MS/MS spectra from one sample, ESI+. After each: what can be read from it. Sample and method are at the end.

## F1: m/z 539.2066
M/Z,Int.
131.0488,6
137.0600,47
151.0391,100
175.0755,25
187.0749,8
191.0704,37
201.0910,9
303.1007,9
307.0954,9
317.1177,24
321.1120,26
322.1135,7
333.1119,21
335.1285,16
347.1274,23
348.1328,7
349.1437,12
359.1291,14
Ranked ion formulas (unconfirmed): C25H35N2O9S+ 0.12. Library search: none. Retention time: 220 s.

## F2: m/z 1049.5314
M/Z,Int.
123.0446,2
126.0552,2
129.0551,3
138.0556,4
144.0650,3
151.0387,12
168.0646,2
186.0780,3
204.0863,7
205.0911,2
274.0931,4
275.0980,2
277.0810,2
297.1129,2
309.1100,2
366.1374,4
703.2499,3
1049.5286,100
Composition C52H82NaO20+; not identified further. This ion alone may not settle the call. Retention time: 226 s.

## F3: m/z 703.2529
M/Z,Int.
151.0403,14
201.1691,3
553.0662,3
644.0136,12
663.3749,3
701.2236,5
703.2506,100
Tentative composition C40H40NaO10+. This scan alone may not settle the call. Retention time: 226 s.

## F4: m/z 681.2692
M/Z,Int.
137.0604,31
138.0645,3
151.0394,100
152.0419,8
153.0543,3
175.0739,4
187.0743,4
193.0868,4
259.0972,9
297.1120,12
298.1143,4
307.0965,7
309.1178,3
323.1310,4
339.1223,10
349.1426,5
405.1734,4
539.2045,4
Tentatively Ramonanin B, (rel)-, C=C1C(c2ccc(O)c(OC)c2)OC(c2ccc(O)c(OC)c2)C12CCC1=C(C2)C(c2ccc(O)c(OC)c2)OC1c1ccc(O)c(OC)c1 (C40H40O10, [M+H]+). Estimated probability 0.68. Retention time: 231 s.
Possible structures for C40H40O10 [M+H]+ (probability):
  Ramonanin B, (rel)-, C=C1C(c2ccc(O)c(OC)c2)OC(c2ccc(O)c(OC)c2)C12CCC1=C(C2)C(c2ccc(O)c(OC)c2)OC1c1ccc(O)c(OC)c1, p=0.68
  not listed, p=0.32
Peak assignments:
  137.0604 C8H9O2+
  151.0394 C8H7O3+
  193.0868 C11H13O3+
  259.0972 C15H15O4+
  297.1120 C18H17O4+
  307.0965 C19H15O4+
  339.1223 C20H19O5+
  349.1426 C22H21O4+

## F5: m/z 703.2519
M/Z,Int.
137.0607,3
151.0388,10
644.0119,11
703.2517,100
Tentative composition C40H40NaO10+. This scan alone may not settle the call. Estimated probability 0.69. Retention time: 232 s.
Possible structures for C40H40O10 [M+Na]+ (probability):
  Ramonanin B, (rel)-, C=C1C(c2ccc(O)c(OC)c2)OC(c2ccc(O)c(OC)c2)C12CCC1=C(C2)C(c2ccc(O)c(OC)c2)OC1c1ccc(O)c(OC)c1, p=0.27
  C=C1C(c2ccc(O)c(OC)c2)OC(c2ccc(O)c(OC)c2)C12CCC1=C(C2)C(c2ccc(O)c(CO)c2)OC1c1ccc(O)c(CO)c1, p=0.03
  not listed, p=0.70
Peak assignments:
  137.0607 C8H9O2+
  151.0388 C8H7O3+
  703.2517 C40H40NaO10+ precursor

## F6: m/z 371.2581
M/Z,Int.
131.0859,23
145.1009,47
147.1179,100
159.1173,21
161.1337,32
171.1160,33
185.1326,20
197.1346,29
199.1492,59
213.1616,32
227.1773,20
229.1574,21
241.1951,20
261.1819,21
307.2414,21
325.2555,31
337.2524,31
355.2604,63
Composition C24H35O3+; not identified further. This scan alone may not settle the call. Retention time: 246 s.

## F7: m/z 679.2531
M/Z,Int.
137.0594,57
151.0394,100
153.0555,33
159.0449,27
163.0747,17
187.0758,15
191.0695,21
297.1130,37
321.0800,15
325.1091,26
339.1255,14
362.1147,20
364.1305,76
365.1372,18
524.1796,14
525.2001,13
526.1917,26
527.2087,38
Fragments with one fitting formula: 153.0555 C8H9O3+. Formula: undetermined. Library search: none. Retention time: 256 s.

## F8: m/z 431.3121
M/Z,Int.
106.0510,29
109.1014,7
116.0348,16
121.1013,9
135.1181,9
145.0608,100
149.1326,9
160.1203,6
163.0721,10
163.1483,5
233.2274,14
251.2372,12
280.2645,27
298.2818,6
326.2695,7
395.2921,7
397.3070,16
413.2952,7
[M+H]+ of C22H42N2O6; a weak lead is N-3-hydroxy-13-methyl-hexadecanoyl glycyl-serine, CC(C)CCCCCCCCCCCC(O)CC(=O)NCC(=O)NC(CO)C(=O)O or something close to it. Estimated probability 0.62. Retention time: 300 s.
Possible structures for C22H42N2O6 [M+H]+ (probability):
  N-3-hydroxy-13-methyl-hexadecanoyl glycyl-serine, CC(C)CCCCCCCCCCCC(O)CC(=O)NCC(=O)NC(CO)C(=O)O, p=0.62
  CCCCCCCCCCCCCCC(O)CC(=O)NCC(=O)NC(CO)C(=O)O (in silico), p=0.04
  not listed, p=0.34
Peak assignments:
  106.0510 C3H8NO3+
  109.1014 C8H13+
  116.0348 C4H6NO3+
  121.1013 C9H13+
  145.0608 C5H9N2O3+
  149.1326 C11H17+
  163.0721 C5H11N2O4+
  163.1483 C12H19+
  233.2274 C17H29+
  251.2372 C17H31O+
  280.2645 C18H34NO+
  326.2695 C19H36NO3+
  395.2921 C22H39N2O4+ (2 H2O lost)

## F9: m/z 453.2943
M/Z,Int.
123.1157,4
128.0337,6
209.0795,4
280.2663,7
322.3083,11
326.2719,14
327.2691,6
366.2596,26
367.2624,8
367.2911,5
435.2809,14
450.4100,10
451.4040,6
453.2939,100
Composition C22H42N2NaO6+; not identified further. This scan alone may not settle the call. Retention time: 302 s.

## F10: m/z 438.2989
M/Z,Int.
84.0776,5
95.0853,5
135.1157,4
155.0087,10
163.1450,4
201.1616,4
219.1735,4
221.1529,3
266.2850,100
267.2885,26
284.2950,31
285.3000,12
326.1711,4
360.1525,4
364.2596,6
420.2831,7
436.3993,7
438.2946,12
Likely the lipid LPE O-16:1 (C21H44NO6P, [M+H]+). This scan alone may not settle the call. Estimated probability 0.84. Retention time: 303 s.
Peak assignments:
  95.0853 C7H11+
  266.2850 C18H36N+
  284.2950 C18H38NO+
  438.2946 C21H45NO6P+ precursor

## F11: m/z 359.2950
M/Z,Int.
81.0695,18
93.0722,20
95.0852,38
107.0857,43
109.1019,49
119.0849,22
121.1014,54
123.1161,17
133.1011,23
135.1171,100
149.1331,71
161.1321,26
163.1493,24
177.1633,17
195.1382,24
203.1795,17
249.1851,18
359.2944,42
Tentatively Lithocholic acid, CC(CCC(=O)O)C1CCC2C3CCC4CC(O)CCC4(C)C3CCC12C (C24H40O3, [M+H-H2O]+). Likely class: Steroids and steroid derivatives. Estimated probability 0.60. Retention time: 311 s.
Possible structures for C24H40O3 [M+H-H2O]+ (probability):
  Lithocholic acid, CC(CCC(=O)O)C1CCC2C3CCC4CC(O)CCC4(C)C3CCC12C, p=0.60
  CC(CCC(=O)O)C1CCC2C3CCC4CCCC(O)C4(C)C3CCC12C, p=0.04
  7alpha-Hydroxy-5beta-cholan-24-oic Acid, CC(CCC(=O)O)C1CCC2C3C(O)CC4CCCCC4(C)C3CCC12C, p=0.03
  not listed, p=0.33
Peak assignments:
  81.0695 C6H9+
  95.0852 C7H11+
  107.0857 C8H11+
  109.1019 C8H13+
  119.0849 C9H11+
  121.1014 C9H13+
  123.1161 C9H15+
  133.1011 C10H13+
  135.1171 C10H15+
  149.1331 C11H17+
  161.1321 C12H17+
  177.1633 C13H21+
  195.1382 C12H19O2+
  203.1795 C15H23+
  249.1851 C16H25O2+
  359.2944 C24H39O2+ precursor

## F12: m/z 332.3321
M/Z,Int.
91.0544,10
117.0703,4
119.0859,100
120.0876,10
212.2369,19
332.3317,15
[M]+ of C23H42N; a weak lead is dodecyl-[(4-ethylphenyl)methyl]-dimethylazanium, CCCCCCCCCCCC[N+](C)(C)Cc1ccc(CC)cc1 or something close to it. Estimated probability 0.59. Retention time: 333 s.
Possible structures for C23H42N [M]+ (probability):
  dodecyl-[(4-ethylphenyl)methyl]-dimethylazanium, CCCCCCCCCCCC[N+](C)(C)Cc1ccc(CC)cc1, p=0.59
  not listed, p=0.41
Peak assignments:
  91.0544 C7H7+
  117.0703 C9H9+
  119.0859 C9H11+
  212.2369 C14H30N+
  332.3317 C23H42N+ precursor

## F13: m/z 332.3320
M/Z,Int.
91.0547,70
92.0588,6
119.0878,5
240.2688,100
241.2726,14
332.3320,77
[M]+ of C23H42N; a weak lead is dodecyl-[(4-ethylphenyl)methyl]-dimethylazanium, CCCCCCCCCCCC[N+](C)(C)Cc1ccc(CC)cc1 or something close to it. This scan alone may not settle the call. Estimated probability 0.54. Retention time: 341 s.
Possible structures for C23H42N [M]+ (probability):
  dodecyl-[(4-ethylphenyl)methyl]-dimethylazanium, CCCCCCCCCCCC[N+](C)(C)Cc1ccc(CC)cc1, p=0.54
  not listed, p=0.46
Peak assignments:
  91.0547 C7H7+
  240.2688 C16H34N+ (C7H8 lost)
  332.3320 C23H42N+ precursor

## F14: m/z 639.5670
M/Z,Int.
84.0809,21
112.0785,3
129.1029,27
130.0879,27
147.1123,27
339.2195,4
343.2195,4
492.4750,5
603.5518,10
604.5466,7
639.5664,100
Tentative composition C38H75N2O5+. The call may need more than this one scan. Estimated probability 0.53. Retention time: 342 s.
Peak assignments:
  84.0809 C5H10N+
  129.1029 C6H13N2O+
  147.1123 C6H15N2O2+
  639.5664 C38H75N2O5+ precursor

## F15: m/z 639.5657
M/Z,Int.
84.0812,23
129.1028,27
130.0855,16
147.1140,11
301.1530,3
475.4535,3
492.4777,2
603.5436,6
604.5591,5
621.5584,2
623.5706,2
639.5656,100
C38H75N2O5+; most likely C38H74N2O5 as [M+H]+. No structure assigned. Estimated probability 0.96. Retention time: 344 s.
Possible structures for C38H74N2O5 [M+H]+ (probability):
  NCCCCC(NC(=O)CCCCCCCCCCCCCCCCCCCCCCCCCCCCCCC(=O)O)C(=O)O (in silico), p=0.07
  CCCCCCCCCCCCCCCC(=O)OC(CCCCCCCCCCCCC)CC(=O)NC(CCCCN)C(=O)O (in silico), p=0.06
  not listed, p=0.87
Peak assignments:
  84.0812 C5H10N+
  129.1028 C6H13N2O+
  130.0855 C6H12NO2+
  475.4535 C32H59O2+
  492.4777 C32H62NO2+
  621.5584 C38H73N2O4+ (H2O lost)
  639.5656 C38H75N2O5+ precursor

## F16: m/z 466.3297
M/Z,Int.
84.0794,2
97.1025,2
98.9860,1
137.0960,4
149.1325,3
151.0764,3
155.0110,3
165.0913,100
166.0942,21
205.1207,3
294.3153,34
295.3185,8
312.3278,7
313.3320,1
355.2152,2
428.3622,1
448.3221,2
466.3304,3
Tentatively the lipid LPE O-18:1 (C23H48NO6P, [M+H]+). This ion alone may not settle the call. Estimated probability 0.52. Retention time: 346 s.
Peak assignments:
  165.0913 C10H13O2+
  294.3153 C20H40N+
  312.3278 C20H42NO+
  466.3304 C23H49NO6P+ precursor

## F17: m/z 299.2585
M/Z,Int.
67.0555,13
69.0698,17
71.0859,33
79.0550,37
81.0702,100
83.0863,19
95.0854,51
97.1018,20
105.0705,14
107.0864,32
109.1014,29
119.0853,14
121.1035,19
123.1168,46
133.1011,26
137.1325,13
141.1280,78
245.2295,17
Tentatively 10-Oxooctadecanoic acid, CCCCCCCCC(=O)CCCCCCCCC(=O)O (C18H34O3, [M+H]+). Likely class: Fatty Acyls. Estimated probability 0.65. Retention time: 349 s.
Possible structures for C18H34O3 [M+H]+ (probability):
  10-Oxooctadecanoic acid, CCCCCCCCC(=O)CCCCCCCCC(=O)O, p=0.65
  not listed, p=0.35
Peak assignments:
  69.0698 C5H9+
  71.0859 C5H11+
  79.0550 C6H7+
  81.0702 C6H9+
  83.0863 C6H11+
  95.0854 C7H11+
  97.1018 C7H13+
  105.0705 C8H9+
  107.0864 C8H11+
  109.1014 C8H13+
  119.0853 C9H11+
  123.1168 C9H15+
  133.1011 C10H13+
  137.1325 C10H17+
  141.1280 C9H17O+

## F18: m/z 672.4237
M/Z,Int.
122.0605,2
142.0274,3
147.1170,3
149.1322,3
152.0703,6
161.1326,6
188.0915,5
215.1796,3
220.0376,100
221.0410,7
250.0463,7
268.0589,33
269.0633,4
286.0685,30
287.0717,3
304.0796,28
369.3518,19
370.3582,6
Tentative composition C35H63NO9P+. Estimated probability 0.66. Retention time: 351 s.
Peak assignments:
  152.0703 C8H10NO2+
  161.1326 C12H17+
  188.0915 C8H14NO4+
  220.0376 C7H11NO5P+
  268.0589 C8H15NO7P+
  286.0685 C8H17NO8P+
  304.0796 C8H19NO9P+
  369.3518 C27H45+

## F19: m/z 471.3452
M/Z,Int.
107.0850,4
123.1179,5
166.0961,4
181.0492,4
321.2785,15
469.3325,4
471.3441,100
Tentative composition C28H48NaO4+. This scan alone may not settle the call. Estimated probability 0.72. Retention time: 357 s.
Peak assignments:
  107.0850 C8H11+
  123.1179 C9H15+
  181.0492 C9H9O4+
  321.2785 C21H37O2+
  471.3441 C28H48NaO4+ precursor

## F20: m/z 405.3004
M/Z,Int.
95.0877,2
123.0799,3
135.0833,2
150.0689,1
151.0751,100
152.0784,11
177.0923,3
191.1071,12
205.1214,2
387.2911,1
Likely 11'-Carboxy-gamma-chromanol, Cc1c(O)cc2c(c1C)OC(C)(CCCC(C)CCCC(C)CCC(=O)O)CC2 or a close isomer (C25H40O4, [M+H]+). Likely class: Prenol lipids. Estimated probability 0.71. Retention time: 363 s.
Possible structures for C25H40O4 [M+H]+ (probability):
  11'-Carboxy-gamma-chromanol, Cc1c(O)cc2c(c1C)OC(C)(CCCC(C)CCCC(C)CCC(=O)O)CC2, p=0.71
  not listed, p=0.29
Peak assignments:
  151.0751 C9H11O2+
  191.1071 C12H15O2+

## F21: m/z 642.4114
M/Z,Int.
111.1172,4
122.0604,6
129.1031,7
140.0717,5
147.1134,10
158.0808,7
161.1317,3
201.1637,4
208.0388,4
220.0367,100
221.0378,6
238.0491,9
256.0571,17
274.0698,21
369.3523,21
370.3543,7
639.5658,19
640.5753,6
Fragments with one fitting formula: 147.1134 C6H15N2O2+, 122.0604 C7H8NO+. Formula: undetermined. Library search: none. Retention time: 364 s.

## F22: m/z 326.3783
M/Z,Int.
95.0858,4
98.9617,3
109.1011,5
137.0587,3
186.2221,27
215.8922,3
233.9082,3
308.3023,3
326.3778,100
[M]+ of C22H48N; a weak lead is Didecyl-dimethylammonium, CCCCCCCCCC[N+](C)(C)CCCCCCCCCC or something close to it. Likely class: Organonitrogen compounds. Estimated probability 0.62. Retention time: 373 s.
Possible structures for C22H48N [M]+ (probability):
  Didecyl-dimethylammonium, CCCCCCCCCC[N+](C)(C)CCCCCCCCCC, p=0.62
  not listed, p=0.38
Peak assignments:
  186.2221 C12H28N+
  326.3778 C22H48N+ precursor

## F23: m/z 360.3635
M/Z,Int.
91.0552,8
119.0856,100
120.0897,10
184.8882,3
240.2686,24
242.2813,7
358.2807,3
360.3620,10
[M]+ of C25H46N; a weak lead is (4-ethylphenyl)methyl-dimethyl-tetradecylazanium, CCCCCCCCCCCCCC[N+](C)(C)Cc1ccc(CC)cc1 or something close to it. Likely class: Benzene and substituted derivatives. Estimated probability 0.61. Retention time: 384 s.
Possible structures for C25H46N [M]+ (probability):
  (4-ethylphenyl)methyl-dimethyl-tetradecylazanium, CCCCCCCCCCCCCC[N+](C)(C)Cc1ccc(CC)cc1, p=0.61
  not listed, p=0.39
Peak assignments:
  91.0552 C7H7+
  119.0856 C9H11+
  240.2686 C16H34N+
  360.3620 C25H46N+ precursor

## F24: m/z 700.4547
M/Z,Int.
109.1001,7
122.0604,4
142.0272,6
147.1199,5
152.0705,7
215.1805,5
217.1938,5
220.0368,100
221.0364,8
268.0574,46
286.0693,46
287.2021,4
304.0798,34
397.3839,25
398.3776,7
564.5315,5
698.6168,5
Ranked ion formulas (unconfirmed): C37H67NO9P+ 0.56. The first would be C37H66NO9P as [M+H]+. Under C37H67NO9P+: peaks explained: 398.3776 C28H48N+, 397.3839 C29H49+, 304.0798 C8H19NO9P+, 286.0693 C8H17NO8P+, 268.0574 C8H15NO7P+, 221.0364 C11H10O3P+, 220.0368 C7H11NO5P+, 215.1805 C16H23+, 152.0705 C8H10NO2+, 142.0272 C2H9NO4P+, 122.0604 C7H8NO+. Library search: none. Retention time: 387 s.

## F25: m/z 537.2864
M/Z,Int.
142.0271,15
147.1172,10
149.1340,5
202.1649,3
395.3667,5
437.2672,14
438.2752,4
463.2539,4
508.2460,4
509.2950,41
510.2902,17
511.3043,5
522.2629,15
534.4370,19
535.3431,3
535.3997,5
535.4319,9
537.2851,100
Fragments with one fitting formula: 147.1172 C11H15+. Formula: undetermined. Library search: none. Retention time: 391 s.
